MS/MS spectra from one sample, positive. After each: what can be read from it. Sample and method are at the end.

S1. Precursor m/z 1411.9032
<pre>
498.3336 -- 100
689.4280 -- 76
342.2439 -- 65
690.4314 -- 31
499.3371 -- 28
343.2475 -- 15
706.4539 -- 9
294.1817 -- 8 "C15H24N3O3+"
413.2807 -- 7
691.4326 -- 7
134.0960 -- 7 "C9H12N+"
500.3386 -- 6
707.4612 -- 5
344.2489 -- 3
</pre>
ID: Likely formula C40H59N5O6 ([2M+H]+, ion C80H119N10O12+). Likely class: Carboxylic acids and derivatives. Another ion of the same compound would help confirm this. Estimated probability 0.80. Retention time: 6.2 min.

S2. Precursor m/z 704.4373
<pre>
340.2281 -- 100 "C22H30NO2+"
496.3150 -- 64
687.4105 -- 60 "C40H55N4O6+ loss of NH3"
341.2302 -- 34
688.4129 -- 30
497.3188 -- 29
312.2314 -- 25 "C21H30NO+"
161.1337 -- 24
702.4194 -- 23
137.1333 -- 19 "C10H17+"
179.1443 -- 18
294.1794 -- 17 "C15H24N3O3+"
95.0850 -- 15 "C7H11+"
284.1531 -- 13 "C17H20N2O2+•"
138.1370 -- 11
137.0942 -- 10 "C7H11N3+•"
142.0828 -- 10
134.0965 -- 10 "C9H12N+"
687.3351 -- 9
109.1032 -- 8
354.2369 -- 8
412.2637 -- 8 "C29H34NO+"
170.0812 -- 8 "C8H12NO3+"
209.1286 -- 7 "C11H17N2O2+"
133.1043 -- 7
313.2364 -- 7
171.0852 -- 6
121.0984 -- 6
342.2246 -- 6
180.1395 -- 6
111.0810 -- 6 "C7H11O+"
689.4185 -- 5
701.2562 -- 5
135.1165 -- 5 "C10H15+"
192.0986 -- 5 "C6H14N3O4+"
701.4026 -- 5
</pre>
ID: Tentatively Carmabin A, C#CCCCCC(C)CC(C)C(=O)N(C)C(Cc1ccccc1)C(=O)NC(C)C(=O)N(C)C(C)C(=O)N(C)C(Cc1ccc(OC)cc1)C(N)=O or a related isomer (C40H57N5O6, [M+H]+). Likely class: Carboxylic acids and derivatives. Estimated probability 0.51. Retention time: 5.8 min.
Possible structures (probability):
Carmabin A, C#CCCCCC(C)CC(C)C(=O)N(C)C(Cc1ccccc1)C(=O)NC(C)C(=O)N(C)C(C)C(=O)N(C)C(Cc1ccc(OC)cc1)C(N)=O as [M+H]+: 0.42
Carmabin B, COc1ccc(CC(C(N)=O)N(C)C(=O)C(C)N(C)C(=O)C(C)NC(=O)C(Cc2ccccc2)N(C)C(=O)C(C)CC(C)CCCCC(C)=O)cc1 as [M+H-H2O]+: 0.11
other: 0.47

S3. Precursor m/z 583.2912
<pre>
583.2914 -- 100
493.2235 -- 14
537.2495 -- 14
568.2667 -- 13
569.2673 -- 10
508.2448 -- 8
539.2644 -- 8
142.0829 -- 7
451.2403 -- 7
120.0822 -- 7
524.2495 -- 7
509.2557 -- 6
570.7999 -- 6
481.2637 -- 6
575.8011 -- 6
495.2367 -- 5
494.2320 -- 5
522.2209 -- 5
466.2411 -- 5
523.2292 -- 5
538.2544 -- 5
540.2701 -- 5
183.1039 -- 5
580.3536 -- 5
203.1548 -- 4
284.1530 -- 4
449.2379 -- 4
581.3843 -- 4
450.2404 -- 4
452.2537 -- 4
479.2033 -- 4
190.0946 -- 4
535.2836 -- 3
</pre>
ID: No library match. Formula: undetermined. Losses from the precursor: C2H6O to 537.2495. Retention time: 6.3 min.

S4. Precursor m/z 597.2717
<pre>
597.2711 -- 100 "precursor"
582.2478 -- 23 "C33H34N4O6+•"
495.2385 -- 16 "C30H31N4O3+ loss of C4H6O3"
553.2466 -- 14 "C32H33N4O5+ loss of C2H4O"
496.2435 -- 8
524.2398 -- 8 "C33H34NO5+ loss of CH3N3O"
554.2483 -- 8 "C32H34N4O5+•"
583.2484 -- 8
509.2225 -- 6 "C32H31NO5+•"
510.2209 -- 5
481.2216 -- 5 "C29H29N4O3+ loss of C5H8O3"
569.2784 -- 3 "C33H37N4O5+ loss of CO"
523.2333 -- 3 "C31H31N4O4+ loss of C3H6O2"
580.2679 -- 3 "C34H36N4O5+•"
480.2104 -- 3 "C26H30N3O6+ loss of C8H7N"
584.2502 -- 3
526.2546 -- 3 "C31H34N4O4+•"
568.2658 -- 3 "C33H36N4O5+•"
506.2295 -- 2
579.2650 -- 2
525.2480 -- 2 "C31H33N4O4+ loss of C3H4O2"
203.1499 -- 2 "C8H19N4O2+"
451.2443 -- 2
497.2477 -- 2
555.2546 -- 2
508.2433 -- 2 "C28H34N3O6+ loss of C6H3N"
467.2436 -- 2
478.2370 -- 2 "C32H32NO3+ loss of C2H5N3O3"
437.2308 -- 2
565.2475 -- 2 "C33H33N4O5+ loss of CH4O"
482.2306 -- 2
479.2441 -- 2
493.2549 -- 1
494.2411 -- 1
465.2277 -- 1 "C29H29N4O2+ loss of C5H8O4"
209.0930 -- 1 "C10H13N2O3+"
</pre>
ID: Likely formula C34H36N4O6 ([M+H]+, ion C34H37N4O6+). Estimated probability 0.71. Retention time: 5.8 min.

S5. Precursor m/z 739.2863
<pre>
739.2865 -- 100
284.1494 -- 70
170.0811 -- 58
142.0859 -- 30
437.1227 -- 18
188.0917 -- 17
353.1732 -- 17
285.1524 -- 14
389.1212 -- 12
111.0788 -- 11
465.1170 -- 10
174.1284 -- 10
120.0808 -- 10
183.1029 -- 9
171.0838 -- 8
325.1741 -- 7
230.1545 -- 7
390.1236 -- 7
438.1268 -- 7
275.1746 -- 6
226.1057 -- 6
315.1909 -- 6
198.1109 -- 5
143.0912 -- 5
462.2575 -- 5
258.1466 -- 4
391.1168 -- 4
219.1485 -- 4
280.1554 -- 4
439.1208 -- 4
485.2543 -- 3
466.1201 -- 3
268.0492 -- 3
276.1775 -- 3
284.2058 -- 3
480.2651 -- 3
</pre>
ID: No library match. Formula: undetermined. Small ions: 174.1284 C12H16N+, 120.0808 C8H10N+. Retention time: 6.3 min.

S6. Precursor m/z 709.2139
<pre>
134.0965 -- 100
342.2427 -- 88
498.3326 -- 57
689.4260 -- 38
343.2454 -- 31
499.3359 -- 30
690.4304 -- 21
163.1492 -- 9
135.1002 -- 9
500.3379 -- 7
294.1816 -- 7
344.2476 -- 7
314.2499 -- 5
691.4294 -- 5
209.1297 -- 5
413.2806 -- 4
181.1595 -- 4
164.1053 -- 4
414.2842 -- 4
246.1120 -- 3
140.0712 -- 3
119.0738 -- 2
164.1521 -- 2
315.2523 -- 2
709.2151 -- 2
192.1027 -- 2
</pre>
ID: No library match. Formula: undetermined. Small ions: 163.1492 C12H19+, 134.0965 C9H12N+. Retention time: 6.2 min.

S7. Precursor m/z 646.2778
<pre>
566.2894 -- 100
646.2736 -- 77 "precursor"
493.2587 -- 70
551.2610 -- 64
567.2910 -- 56
565.2796 -- 49
494.2624 -- 42
643.2451 -- 31
507.2781 -- 29
552.2678 -- 26
644.2526 -- 16
568.2874 -- 15 "C31H39N5NaO4+ loss of H2N2OS"
644.3882 -- 14
538.2550 -- 12
625.2579 -- 11
478.2369 -- 11
469.1913 -- 10
611.4653 -- 9
555.2183 -- 9
565.2029 -- 9
484.2253 -- 9 "C25H31N7NaS+ loss of C6H10O5"
492.2558 -- 9
557.2341 -- 9 "C30H33N6O3S+ loss of CH8NNaO2"
483.2032 -- 8
495.2668 -- 8
461.2351 -- 8
511.2334 -- 8
477.2259 -- 8
643.3448 -- 8
142.0872 -- 8 "C7H12NO2+"
512.2378 -- 8
534.2598 -- 7
249.1334 -- 7
539.2198 -- 7
556.2358 -- 7
508.2832 -- 6
</pre>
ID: Best ion formula, uncertain: C31H41N7NaO5S+. Estimated probability 0.56. Retention time: 5.7 min.

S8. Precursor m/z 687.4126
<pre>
340.2272 -- 100 "C22H30NO2+"
687.4096 -- 48 "precursor"
496.3154 -- 29 "C29H42N3O4+ loss of C11H13NO2"
137.1322 -- 28 "C10H17+"
179.1427 -- 28 "C12H19O+"
341.2292 -- 25
312.2319 -- 17 "C21H30NO+"
95.0852 -- 12 "C7H11+"
161.1336 -- 11
497.3191 -- 10
134.0967 -- 9 "C9H12N+"
411.2651 -- 8 "C25H35N2O3+"
246.1116 -- 8 "C14H16NO3+"
135.1160 -- 7 "C10H15+"
313.2359 -- 7
109.1006 -- 7 "C8H13+"
180.1468 -- 7
109.0645 -- 6 "C7H9O+"
121.1008 -- 6 "C9H13+"
137.0979 -- 6
140.0717 -- 5
133.1004 -- 4 "C10H13+"
119.0879 -- 4
568.2609 -- 4
151.1500 -- 3
342.2332 -- 3
498.3230 -- 3
123.1171 -- 3
247.1173 -- 3
138.1380 -- 3
412.2690 -- 2
164.1087 -- 2
188.0876 -- 2
105.0697 -- 2
</pre>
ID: Likely formula C40H54N4O6 ([M+H]+, ion C40H55N4O6+). Estimated probability 0.73. Retention time: 5.8 min.

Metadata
Source: Cyanobacteria
MS platform: maXis
Dataset: Cyanobacteria Plate 32 33 34
